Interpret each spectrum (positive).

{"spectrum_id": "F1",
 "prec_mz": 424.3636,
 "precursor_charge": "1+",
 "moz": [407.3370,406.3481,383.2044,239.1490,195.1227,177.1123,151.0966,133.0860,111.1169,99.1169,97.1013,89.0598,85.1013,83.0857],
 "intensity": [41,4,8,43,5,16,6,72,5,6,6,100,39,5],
 "assignment": ["C22H47O6+ (loss of NH3)","","","C10H23O6+","C8H19O5+","","C6H15O4+","","C8H15+","C7H15+","C7H13+","","C6H13+","C6H11+"]}
[M+NH4]+ of C22H46O6; probably Laureth-5, CCCCCCCCCCCCOCCOCCOCCOCCOCCO or a near isomer. Likely class: Organooxygen compounds. tR 10.6 min.
Ranked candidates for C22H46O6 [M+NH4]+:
  Laureth-5, CCCCCCCCCCCCOCCOCCOCCOCCOCCO (0.81)
  none of these (0.19)

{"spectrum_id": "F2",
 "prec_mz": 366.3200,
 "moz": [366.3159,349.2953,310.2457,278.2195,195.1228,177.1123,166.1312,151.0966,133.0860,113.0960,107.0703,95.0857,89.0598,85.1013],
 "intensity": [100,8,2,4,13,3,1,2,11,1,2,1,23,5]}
Low-mass fragments fit 151.0966 C6H15O4+, 133.0860 C6H13O3+, 113.0960 C7H13O+, 107.0703 C4H11O3+, 89.0598 C4H9O2+, 85.1013 C6H13+. Often a marker: 133.0860 (polyethylene glycol unit), 89.0598 (polyethylene glycol unit); isomers are possible. tR 10.7 min.

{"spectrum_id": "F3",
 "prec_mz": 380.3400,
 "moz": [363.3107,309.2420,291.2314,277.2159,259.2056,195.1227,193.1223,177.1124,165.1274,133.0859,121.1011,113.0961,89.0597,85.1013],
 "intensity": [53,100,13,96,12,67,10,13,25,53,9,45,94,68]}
Low-mass fragments fit 165.1274 C11H17O+, 133.0859 C6H13O3+, 121.1011 C9H13+, 113.0961 C7H13O+, 89.0597 C4H9O2+, 85.1013 C6H13+. Often a marker: 133.0859 (polyethylene glycol unit), 89.0597 (polyethylene glycol unit); isomers are possible. tR 10.7 min.

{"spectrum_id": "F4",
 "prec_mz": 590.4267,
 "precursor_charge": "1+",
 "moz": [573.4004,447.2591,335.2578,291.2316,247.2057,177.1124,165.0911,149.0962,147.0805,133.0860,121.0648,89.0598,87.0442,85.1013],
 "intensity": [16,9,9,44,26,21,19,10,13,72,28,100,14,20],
 "assignment": ["C31H57O9+ (loss of NH3)","C22H39O9+","","C19H31O2+","C17H27O+","","C10H13O2+","C10H13O+","C10H11O+","","C8H9O+","","C4H7O2+","C6H13+"]}
Tentatively CCCCCCCCCc1ccc(OCCOCCOCCOCCOCCOCCOCCOCCO)cc1 or a related isomer (C31H56O9, [M+NH4]+). Likely class: Phenol ethers. tR 10.7 min.
Ranked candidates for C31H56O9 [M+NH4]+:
  CCCCCCCCCc1ccc(OCCOCCOCCOCCOCCOCCOCCOCCO)cc1 (0.30)
  CCCCCCC(C)(C)c1ccc(OCCOCCOCCOCCOCCOCCOCCOCCO)cc1 (0.20)
  none of these (0.50)

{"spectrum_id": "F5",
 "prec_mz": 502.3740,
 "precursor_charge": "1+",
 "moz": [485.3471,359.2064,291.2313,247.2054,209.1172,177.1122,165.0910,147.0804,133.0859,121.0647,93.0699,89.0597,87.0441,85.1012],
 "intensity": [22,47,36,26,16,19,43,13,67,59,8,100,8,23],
 "assignment": ["C27H49O7+ (loss of NH3)","C18H31O7+","","C17H27O+","C12H17O3+","","C10H13O2+","C10H11O+","","C8H9O+","C7H9+","","C4H7O2+","C6H13+"]}
Tentatively CCCCCCCCCc1ccc(OCCOCCOCCOCCOCCOCCO)cc1 or a related isomer (C27H48O7, [M+NH4]+). tR 10.7 min.
Ranked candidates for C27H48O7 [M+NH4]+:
  CCCCCCC(C)(C)c1ccc(OCCOCCOCCOCCOCCOCCO)cc1 (0.21)
  CCCCCCCCCc1ccc(OCCOCCOCCOCCOCCOCCO)cc1 (0.14)
  none of these (0.65)

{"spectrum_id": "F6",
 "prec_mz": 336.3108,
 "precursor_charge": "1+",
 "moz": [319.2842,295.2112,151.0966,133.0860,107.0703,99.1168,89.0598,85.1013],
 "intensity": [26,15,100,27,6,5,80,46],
 "assignment": ["C18H39O4+ (loss of NH3)","","C6H15O4+","","C4H11O3+","C7H15+","","C6H13+"]}
[M+NH4]+ of C18H38O4; probably Triethylene Glycol Monododecyl Ether, CCCCCCCCCCCCOCCOCCOCCO or a near isomer. Likely class: Organooxygen compounds. tR 10.7 min.
Ranked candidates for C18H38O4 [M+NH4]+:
  Triethylene Glycol Monododecyl Ether, CCCCCCCCCCCCOCCOCCOCCO (0.72)
  2-[2-[2-(10-methylundecoxy)ethoxy]ethoxy]ethanol, CC(C)CCCCCCCCCOCCOCCOCCO (0.06)
  2-[2-[2-(3-methylundecoxy)ethoxy]ethoxy]ethanol, CCCCCCCCC(C)CCOCCOCCOCCO (0.05)
  2-[2-[2-(9-methylundecoxy)ethoxy]ethoxy]ethanol, CCC(C)CCCCCCCCOCCOCCOCCO (0.04)
  2-[2-[2-(5-methylundecoxy)ethoxy]ethoxy]ethanol, CCCCCCC(C)CCCCOCCOCCOCCO (0.03)
  none of these (0.10)

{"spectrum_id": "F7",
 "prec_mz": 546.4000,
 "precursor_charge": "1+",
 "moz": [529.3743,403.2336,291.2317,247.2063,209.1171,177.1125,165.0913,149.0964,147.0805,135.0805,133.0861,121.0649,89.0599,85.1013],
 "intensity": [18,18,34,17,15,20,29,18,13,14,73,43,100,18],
 "assignment": ["C29H53O8+ (loss of NH3)","C20H35O8+","C19H31O2+","C17H27O+","C12H17O3+","","C10H13O2+","C10H13O+","C10H11O+","C9H11O+","","C8H9O+","","C6H13+"]}
Tentatively CCCCCCCCCc1ccc(OCCOCCOCCOCCOCCOCCOCCO)cc1 or a related isomer (C29H52O8, [M+NH4]+). Likely class: Benzene and substituted derivatives. tR 10.7 min.
Ranked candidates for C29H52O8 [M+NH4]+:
  CCCCCCCCCc1ccc(OCCOCCOCCOCCOCCOCCOCCO)cc1 (0.22)
  CCCCCCC(C)(C)c1ccc(OCCOCCOCCOCCOCCOCCOCCO)cc1 (0.18)
  none of these (0.60)

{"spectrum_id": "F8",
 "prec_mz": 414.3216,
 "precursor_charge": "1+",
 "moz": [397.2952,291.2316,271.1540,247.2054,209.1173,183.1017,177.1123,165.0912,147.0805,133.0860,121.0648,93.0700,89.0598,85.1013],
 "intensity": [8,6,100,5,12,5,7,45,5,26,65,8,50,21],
 "assignment": ["C23H41O5+ (loss of NH3)","","C14H23O5+","","C12H17O3+","C10H15O3+","","C10H13O2+","C10H11O+","","C8H9O+","C7H9+","","C6H13+"]}
Likely formula C23H40O5 ([M+NH4]+, ion C23H44NO5+). tR 10.7 min.
Ranked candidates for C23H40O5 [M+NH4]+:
  CCCCCCC(C)(C)c1ccc(OCCOCCOCCOCCO)cc1 (0.30)
  none of these (0.70)

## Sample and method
Source given for the study: environmental samples
Instrument: Q Exactive
Preparation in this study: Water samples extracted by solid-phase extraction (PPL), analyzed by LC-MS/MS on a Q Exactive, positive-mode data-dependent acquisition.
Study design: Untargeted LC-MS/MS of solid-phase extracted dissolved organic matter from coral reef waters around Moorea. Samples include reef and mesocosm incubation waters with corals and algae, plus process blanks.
Extract: solid-phase extraction (PPL)
Material: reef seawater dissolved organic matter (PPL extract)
Setting: coral reef, Moorea
Study: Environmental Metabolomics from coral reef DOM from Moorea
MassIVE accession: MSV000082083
